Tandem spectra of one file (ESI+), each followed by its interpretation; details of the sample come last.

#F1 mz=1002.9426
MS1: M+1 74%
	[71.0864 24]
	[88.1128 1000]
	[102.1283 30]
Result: Ion formula probably C64H124NO6+. (p = 0.83). RT 11.6 min. Energy setting: 40.

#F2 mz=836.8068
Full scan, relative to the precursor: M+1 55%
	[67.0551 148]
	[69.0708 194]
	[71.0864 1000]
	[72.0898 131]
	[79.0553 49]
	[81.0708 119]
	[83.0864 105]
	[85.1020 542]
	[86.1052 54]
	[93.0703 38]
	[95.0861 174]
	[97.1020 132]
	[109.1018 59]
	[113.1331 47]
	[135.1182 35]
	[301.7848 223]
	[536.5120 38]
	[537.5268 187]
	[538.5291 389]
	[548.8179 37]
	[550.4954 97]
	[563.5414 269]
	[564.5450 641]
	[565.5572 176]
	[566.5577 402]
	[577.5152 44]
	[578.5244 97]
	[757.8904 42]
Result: Ion formula probably C53H106NO5+. RT 11.6 min. Energy setting: 40.
Peak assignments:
- 67.0551 C5H7+
- 69.0708 C5H9+
- 71.0864 C5H11+
- 79.0553 C6H7+
- 81.0708 C6H9+
- 83.0864 C6H11+
- 85.1020 C6H13+
- 95.0861 C7H11+
- 97.1020 C7H13+
- 109.1018 C8H13+
- 113.1331 C8H17+
- 537.5268 C35H69O3+
- 563.5414 C37H71O3+
- 565.5572 C37H73O3+

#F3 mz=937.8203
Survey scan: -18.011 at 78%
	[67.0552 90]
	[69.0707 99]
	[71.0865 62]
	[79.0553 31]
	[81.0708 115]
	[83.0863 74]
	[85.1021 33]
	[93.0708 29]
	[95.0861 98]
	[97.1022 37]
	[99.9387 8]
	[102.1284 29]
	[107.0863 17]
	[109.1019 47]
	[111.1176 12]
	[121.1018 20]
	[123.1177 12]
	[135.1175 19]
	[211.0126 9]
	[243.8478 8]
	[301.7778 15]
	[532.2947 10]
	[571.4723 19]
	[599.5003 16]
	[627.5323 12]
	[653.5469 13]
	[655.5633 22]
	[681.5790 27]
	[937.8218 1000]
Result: Ion formula probably C59H110NaO6+. RT 11.6 min. Energy setting: 40.
Peak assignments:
- 67.0552 C5H7+
- 69.0707 C5H9+
- 71.0865 C5H11+
- 79.0553 C6H7+
- 81.0708 C6H9+
- 83.0863 C6H11+
- 85.1021 C6H13+
- 93.0708 C7H9+
- 95.0861 C7H11+
- 97.1022 C7H13+
- 107.0863 C8H11+
- 109.1019 C8H13+
- 111.1176 C8H15+
- 121.1018 C9H13+
- 123.1177 C9H15+
- 135.1175 C10H15+
- 571.4723 C35H64NaO4+
- 937.8218 C59H110NaO6+ precursor

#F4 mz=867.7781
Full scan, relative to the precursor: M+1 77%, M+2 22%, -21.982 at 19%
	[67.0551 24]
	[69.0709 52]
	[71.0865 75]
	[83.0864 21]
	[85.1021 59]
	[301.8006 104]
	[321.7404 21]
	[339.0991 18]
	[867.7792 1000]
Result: Ion formula probably C55H104NaO5+. A better scan would help confirm this. (p = 0.81). RT 11.6 min. Energy setting: 40.
Peak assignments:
- 67.0551 C5H7+
- 69.0709 C5H9+
- 71.0865 C5H11+
- 83.0864 C6H11+
- 85.1021 C6H13+
- 867.7792 C55H104NaO5+ precursor

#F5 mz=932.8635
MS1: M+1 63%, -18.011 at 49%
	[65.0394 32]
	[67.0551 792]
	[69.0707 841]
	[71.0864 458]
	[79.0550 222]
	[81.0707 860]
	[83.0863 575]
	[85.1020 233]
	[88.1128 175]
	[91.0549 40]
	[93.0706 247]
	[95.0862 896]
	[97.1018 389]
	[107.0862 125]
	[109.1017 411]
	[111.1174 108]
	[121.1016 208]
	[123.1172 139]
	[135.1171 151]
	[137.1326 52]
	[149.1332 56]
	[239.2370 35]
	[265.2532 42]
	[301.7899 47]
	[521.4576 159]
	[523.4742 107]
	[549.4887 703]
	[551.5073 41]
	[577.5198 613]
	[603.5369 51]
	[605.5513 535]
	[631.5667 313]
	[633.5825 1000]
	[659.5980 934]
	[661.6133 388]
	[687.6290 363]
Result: Composition C59H114NO6+; not identified further. (p = 1.00). RT 11.6 min. Energy setting: 40.
Peak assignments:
- 67.0551 C5H7+
- 69.0707 C5H9+
- 71.0864 C5H11+
- 79.0550 C6H7+
- 81.0707 C6H9+
- 83.0863 C6H11+
- 85.1020 C6H13+
- 91.0549 C7H7+
- 93.0706 C7H9+
- 95.0862 C7H11+
- 97.1018 C7H13+
- 107.0862 C8H11+
- 109.1017 C8H13+
- 111.1174 C8H15+
- 121.1016 C9H13+
- 123.1172 C9H15+
- 135.1171 C10H15+
- 137.1326 C10H17+
- 149.1332 C11H17+
- 265.2532 C18H33O+
- 521.4576 C33H61O4+
- 523.4742 C33H63O4+
- 551.5073 C35H67O4+
- 603.5369 C39H71O4+

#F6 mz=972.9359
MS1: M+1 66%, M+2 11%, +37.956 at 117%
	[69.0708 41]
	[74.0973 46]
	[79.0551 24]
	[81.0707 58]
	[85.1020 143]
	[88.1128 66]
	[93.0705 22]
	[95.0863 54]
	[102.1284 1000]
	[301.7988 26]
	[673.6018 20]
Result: Fragments with one fitting formula: 102.1284 C6H16N+, 95.0863 C7H11+, 88.1128 C5H14N+, 85.1020 C6H13+, 81.0707 C6H9+. RT 11.6 min. Energy setting: 40.

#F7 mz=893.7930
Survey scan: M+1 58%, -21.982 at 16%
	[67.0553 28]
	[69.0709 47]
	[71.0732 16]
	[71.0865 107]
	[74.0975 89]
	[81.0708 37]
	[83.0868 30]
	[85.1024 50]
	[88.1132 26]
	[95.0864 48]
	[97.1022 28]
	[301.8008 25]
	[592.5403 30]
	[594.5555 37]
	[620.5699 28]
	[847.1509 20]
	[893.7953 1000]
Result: Ion formula probably C57H106NaO5+. This ion alone may not settle the call. (p = 0.87). RT 11.6 min. Energy setting: 40.
Peak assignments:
- 67.0553 C5H7+
- 69.0709 C5H9+
- 71.0865 C5H11+
- 81.0708 C6H9+
- 83.0868 C6H11+
- 85.1024 C6H13+
- 95.0864 C7H11+
- 97.1022 C7H13+
- 893.7953 C57H106NaO5+ precursor

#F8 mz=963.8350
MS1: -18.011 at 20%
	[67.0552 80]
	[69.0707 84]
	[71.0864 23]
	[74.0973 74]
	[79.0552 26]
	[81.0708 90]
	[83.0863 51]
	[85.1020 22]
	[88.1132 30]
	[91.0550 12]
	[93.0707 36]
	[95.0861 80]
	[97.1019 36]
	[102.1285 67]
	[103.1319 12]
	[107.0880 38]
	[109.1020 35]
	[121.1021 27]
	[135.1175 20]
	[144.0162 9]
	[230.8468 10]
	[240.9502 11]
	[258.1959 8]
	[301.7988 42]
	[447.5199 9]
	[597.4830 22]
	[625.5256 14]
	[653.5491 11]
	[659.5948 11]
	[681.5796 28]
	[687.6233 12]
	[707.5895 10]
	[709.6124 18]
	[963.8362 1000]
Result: Ion formula probably C61H112NaO6+. (p = 0.50). RT 11.6 min. Energy setting: 40.
Peak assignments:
- 67.0552 C5H7+
- 69.0707 C5H9+
- 71.0864 C5H11+
- 79.0552 C6H7+
- 81.0708 C6H9+
- 83.0863 C6H11+
- 85.1020 C6H13+
- 91.0550 C7H7+
- 93.0707 C7H9+
- 95.0861 C7H11+
- 97.1019 C7H13+
- 109.1020 C8H13+
- 121.1021 C9H13+
- 135.1175 C10H15+
- 709.6124 C45H82NaO4+
- 963.8362 C61H112NaO6+ precursor

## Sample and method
Species: Homo sapiens
Mass spectrometer: Thermo Q Exactive HF hybrid Orbitrap
Sample metadata: strain: A549; time: 4 days; treatment: mock infection (DMEM only); material: A549 cells
Title: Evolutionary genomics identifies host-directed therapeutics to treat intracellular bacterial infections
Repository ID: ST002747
